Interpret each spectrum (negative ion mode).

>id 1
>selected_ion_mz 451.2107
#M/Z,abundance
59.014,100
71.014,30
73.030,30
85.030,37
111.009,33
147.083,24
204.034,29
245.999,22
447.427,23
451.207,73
Fragments with one fitting formula: 111.009 C5H3O3-, 85.030 C4H5O2-, 73.030 C3H5O2-, 71.014 C3H3O2-, 59.014 C2H3O2-. Collision energy 27.5.

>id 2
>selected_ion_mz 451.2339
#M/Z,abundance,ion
59.014,100,C2H3O2-
Likely formula C24H36O8 ([M-H]-, ion C24H35O8-). Collision energy 27.5.

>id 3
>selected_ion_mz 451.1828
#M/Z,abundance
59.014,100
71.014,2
Fragments with one fitting formula: 59.014 C2H3O2-. Tentative formulas, best first: C20H27N4O8- 0.11. Collision energy 27.5.

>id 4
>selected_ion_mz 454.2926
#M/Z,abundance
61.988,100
Best ion formula, uncertain: C23H40N3O6-. Collision energy 27.5.

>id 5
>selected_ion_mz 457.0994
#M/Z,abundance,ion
59.014,30,C2H3O2-
83.014,8,C4H3O2-
85.030,5,C4H5O2-
118.981,7,
123.045,5,C7H7O2-
165.056,6,C9H9O3-
167.035,12,C8H7O4-
193.014,12,C9H5O5-
209.046,100,C10H9O5-
413.110,12,C18H21O11- (loss of CO2)
Likely formula C19H22O13 ([M-H]-, ion C19H21O13-). Collision energy 27.5.

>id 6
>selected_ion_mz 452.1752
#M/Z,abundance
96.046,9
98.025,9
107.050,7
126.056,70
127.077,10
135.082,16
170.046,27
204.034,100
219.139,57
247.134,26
Tentative formulas, best first: C22H30NO7S- 0.53. Top candidate: [M-H]- of C22H31NO7S. Under C22H30NO7S-: fragment formulas: 247.134 C15H19O3-, 219.139 C14H19O2-, 204.034 C7H10NO4S-, 170.046 C7H8NO4-, 135.082 C9H11O-, 127.077 C7H11O2-, 126.056 C6H8NO2-, 107.050 C7H7O-, 98.025 C4H4NO2-, 96.046 C5H6NO-. Collision energy 27.5.

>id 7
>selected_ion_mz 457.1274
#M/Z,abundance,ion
59.014,100,C2H3O2-
71.014,18,C3H3O2-
85.029,72,C4H5O2-
101.025,12,C4H5O3-
113.024,15,C5H5O3-
133.030,11,C8H5O2-
135.045,15,C8H7O2-
161.024,19,C9H5O3-
179.035,18,C9H7O4-
191.020,17,C6H7O7-
Best ion formula, uncertain: C21H26ClO9-. Collision energy 27.5.

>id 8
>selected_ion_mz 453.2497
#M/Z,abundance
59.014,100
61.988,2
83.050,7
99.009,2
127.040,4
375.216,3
Fragments with one fitting formula: 83.050 C5H7O-, 59.014 C2H3O2-. Collision energy 27.5.

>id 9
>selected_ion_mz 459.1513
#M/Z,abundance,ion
59.014,9,C2H3O2-
71.014,4,C3H3O2-
85.029,3,
89.025,3,
133.030,32,C8H5O2-
135.045,16,C8H7O2-
161.025,100,C9H5O3-
162.028,5,
179.035,8,C9H7O4-
459.151,90,C20H27O12- precursor
[M-H]- of C20H28O12; a weak lead is CC(O)(CO)C(O)COC1OC(COC(=O)C=Cc2ccc(O)c(O)c2)C(O)C(O)C1O or something close to it. Collision energy 27.5.

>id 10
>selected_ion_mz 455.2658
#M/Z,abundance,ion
59.014,4,C2H3O2-
121.102,30,C9H13-
171.103,52,C9H15O3-
172.106,2,
231.213,4,C17H27-
275.202,100,C18H27O2-
276.205,8,
293.213,100,C18H29O3-
294.216,8,
Best ion formula, uncertain: C24H39O8-. Collision energy 27.5.

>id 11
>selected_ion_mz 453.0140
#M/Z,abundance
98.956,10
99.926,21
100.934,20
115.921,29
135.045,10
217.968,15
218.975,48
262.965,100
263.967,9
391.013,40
Reads as inorganic or metal-containing ion. Collision energy 27.5.

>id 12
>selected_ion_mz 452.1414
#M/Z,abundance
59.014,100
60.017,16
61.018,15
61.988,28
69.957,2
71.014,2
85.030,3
Fragments with one fitting formula: 59.014 C2H3O2-. Tentative formulas, best first: C17H26NO13- 0.82. Collision energy 27.5.

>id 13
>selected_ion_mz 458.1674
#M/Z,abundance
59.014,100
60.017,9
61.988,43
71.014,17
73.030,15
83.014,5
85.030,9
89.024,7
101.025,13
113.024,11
Tentative formulas, best first: C20H28NO11- 0.90; C21H32NO6S2- 0.09. Under C20H28NO11-: fragment formulas: 113.024 C5H5O3-, 101.025 C4H5O3-, 89.024 C3H5O3-, 85.030 C4H5O2-, 83.014 C4H3O2-, 73.030 C3H5O2-, 71.014 C3H3O2-, 59.014 C2H3O2-. Collision energy 27.5.

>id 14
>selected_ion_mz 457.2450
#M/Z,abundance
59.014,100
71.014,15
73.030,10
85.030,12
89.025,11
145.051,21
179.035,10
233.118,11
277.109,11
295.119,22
Tentative formulas, best first: C23H37O9- 0.86. Top candidate: [M-H]- of C23H38O9. Under C23H37O9-: fragment formulas: 295.119 C15H19O6-, 233.118 C14H17O3-, 179.035 C9H7O4-, 145.051 C6H9O4-, 89.025 C3H5O3-, 85.030 C4H5O2-, 73.030 C3H5O2-, 71.014 C3H3O2-, 59.014 C2H3O2-. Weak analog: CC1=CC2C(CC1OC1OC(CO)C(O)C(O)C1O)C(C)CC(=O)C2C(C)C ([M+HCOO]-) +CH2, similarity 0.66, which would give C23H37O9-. Collision energy 27.5.

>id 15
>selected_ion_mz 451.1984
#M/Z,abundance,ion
59.014,100,C2H3O2-
71.014,25,C3H3O2-
73.030,76,C3H5O2-
83.014,16,C4H3O2-
89.025,6,C3H5O3-
101.025,36,C4H5O3-
107.050,10,C7H7O-
109.030,46,C6H5O2-
113.025,8,C5H5O3-
228.111,6,
Likely formula C23H32O9 ([M-H]-, ion C23H31O9-). Collision energy 27.5.

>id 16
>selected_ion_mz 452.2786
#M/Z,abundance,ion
78.959,5,O3P-
255.233,100,C16H31O2-
256.237,7,
393.197,4,
452.279,7,C21H43NO7P- precursor
Probably LPE 16:0, C21H44NO7P, as [M-H]-. Collision energy 27.5.

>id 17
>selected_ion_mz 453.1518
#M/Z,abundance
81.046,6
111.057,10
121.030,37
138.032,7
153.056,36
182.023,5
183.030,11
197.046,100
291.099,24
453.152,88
Mass differences fit C6H10O5 to 291.099. Tentative formulas, best first: C20H25N2O10- 0.84. Top candidate: [M-H]- of C20H26N2O10. Under C20H25N2O10-: fragments: 291.099 C14H15N2O5-, 197.046 C9H9O5-, 183.030 C8H7O5-, 153.056 C8H9O3-, 121.030 C7H5O2-, 111.057 C5H7N2O-, 81.046 C4H5N2-. Collision energy 27.5.

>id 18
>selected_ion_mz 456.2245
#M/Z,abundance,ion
59.014,100,C2H3O2-
61.988,68,
85.030,20,C4H5O2-
103.957,18,
Best ion formula, uncertain: C22H34NO9-. Collision energy 27.5.

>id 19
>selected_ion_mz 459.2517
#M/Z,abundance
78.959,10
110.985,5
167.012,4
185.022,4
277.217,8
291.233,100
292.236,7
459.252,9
Tentative formulas, best first: C23H40O7P- 0.88. Top candidate: [M-H]- of C23H41O7P. Under C23H40O7P-: fragments: 291.233 C19H31O2-, 277.217 C18H29O2-, 110.985 CH4O4P-, 78.959 O3P-. Collision energy 27.5.

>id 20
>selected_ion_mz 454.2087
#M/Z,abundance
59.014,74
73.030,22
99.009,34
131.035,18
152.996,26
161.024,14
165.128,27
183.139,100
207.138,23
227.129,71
Fragments with one fitting formula: 165.128 C11H17O-, 99.009 C4H3O3-, 73.030 C3H5O2-, 59.014 C2H3O2-. Collision energy 27.5.

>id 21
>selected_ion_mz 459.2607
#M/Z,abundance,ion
59.014,100,C2H3O2-
71.014,13,C3H3O2-
73.030,5,C3H5O2-
85.030,8,C4H5O2-
89.024,4,C3H5O3-
101.025,11,C4H5O3-
113.024,7,C5H5O3-
161.046,4,C6H9O5-
399.239,10,C21H35O7- (loss of C2H4O2)
417.250,9,C21H37O8- (loss of C2H2O)
Likely formula C23H40O9 ([M-H]-, ion C23H39O9-). Collision energy 27.5.

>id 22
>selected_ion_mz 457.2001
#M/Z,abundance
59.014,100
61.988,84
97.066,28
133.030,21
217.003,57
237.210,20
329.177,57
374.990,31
Fragments with one fitting formula: 97.066 C6H9O-, 59.014 C2H3O2-. Collision energy 27.5.

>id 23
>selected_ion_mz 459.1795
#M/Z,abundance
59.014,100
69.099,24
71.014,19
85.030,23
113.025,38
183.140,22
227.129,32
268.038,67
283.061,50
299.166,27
Fragments with one fitting formula: 113.025 C5H5O3-, 85.030 C4H5O2-, 71.014 C3H3O2-, 59.014 C2H3O2-. Collision energy 27.5.

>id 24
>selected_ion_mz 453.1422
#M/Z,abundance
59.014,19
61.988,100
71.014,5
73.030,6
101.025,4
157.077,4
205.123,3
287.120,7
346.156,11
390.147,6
Fragments with one fitting formula: 73.030 C3H5O2-, 59.014 C2H3O2-. Tentative formulas, best first: C22H21N4O7- 0.24. Collision energy 27.5.

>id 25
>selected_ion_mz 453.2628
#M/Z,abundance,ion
62.937,12,
118.957,11,
130.917,13,
255.233,100,C16H31O2-
263.762,12,
374.023,14,
Best ion formula, uncertain: C22H42ClO7-. Collision energy 27.5.
Ranked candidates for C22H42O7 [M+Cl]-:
  0.46 3,4,5-trihydroxy-6-(hydroxymethyl)oxan-2-yl hexadecanoate, CCCCCCCCCCCCCCCC(=O)OC1OC(CO)C(O)C(O)C1O
  0.54 none of these

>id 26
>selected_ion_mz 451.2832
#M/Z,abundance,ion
78.959,10,O3P-
110.985,9,CH4O4P-
167.012,10,C4H8O5P-
185.022,3,
283.264,100,C18H35O2-
284.267,8,
451.283,14,C22H44O7P- precursor
[M-H]- of C22H45O7P; probably CCCCCCCCCCCCCCCCCC(=O)OCC(O)COP(=O)(O)OC or a near isomer. Class: Glycerophospholipids. Collision energy 27.5.
Ranked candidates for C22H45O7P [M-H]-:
  0.72 CCCCCCCCCCCCCCCCCC(=O)OCC(O)COP(=O)(O)OC
  0.03 CCCCCCCCCCCCCCCCCC(=O)OC(CO)COP(=O)(O)OC (in silico)
  0.25 none of these

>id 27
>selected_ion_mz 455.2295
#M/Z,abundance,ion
59.014,100,C2H3O2-
71.014,17,C3H3O2-
73.030,23,C3H5O2-
83.014,4,C4H3O2-
85.030,5,C4H5O2-
89.024,11,C3H5O3-
101.024,17,C4H5O3-
113.025,9,C5H5O3-
119.035,3,
233.013,2,
Best ion formula, uncertain: C23H35O9-. Collision energy 27.5.

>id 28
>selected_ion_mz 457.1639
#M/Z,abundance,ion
59.014,80,C2H3O2-
83.050,13,C5H7O-
283.133,14,
299.166,100,C19H23O3-
300.169,9,
317.176,14,C19H25O4-
325.144,19,C20H21O4-
343.155,36,C20H23O5-
361.166,27,C20H25O6- (loss of C2H5ClO2)
385.166,27,C22H25O6- (loss of H5ClO2)
Likely formula C22H30O8 ([M+Cl]-, ion C22H30ClO8-). Collision energy 27.5.

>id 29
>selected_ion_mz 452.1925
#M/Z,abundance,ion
59.014,100,C2H3O2-
60.017,11,
334.074,16,
335.078,37,C16H15O8-
338.138,8,
392.150,8,
Best ion formula, uncertain: C22H30NO9-. Collision energy 27.5.

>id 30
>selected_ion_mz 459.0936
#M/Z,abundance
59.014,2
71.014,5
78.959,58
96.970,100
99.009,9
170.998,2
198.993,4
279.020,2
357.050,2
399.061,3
Fragments with one fitting formula: 99.009 C4H3O3-, 71.014 C3H3O2-. Collision energy 27.5.

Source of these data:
Species named by the depositors: Leonurus japonicus
Acquired on: Q Exactive
Project: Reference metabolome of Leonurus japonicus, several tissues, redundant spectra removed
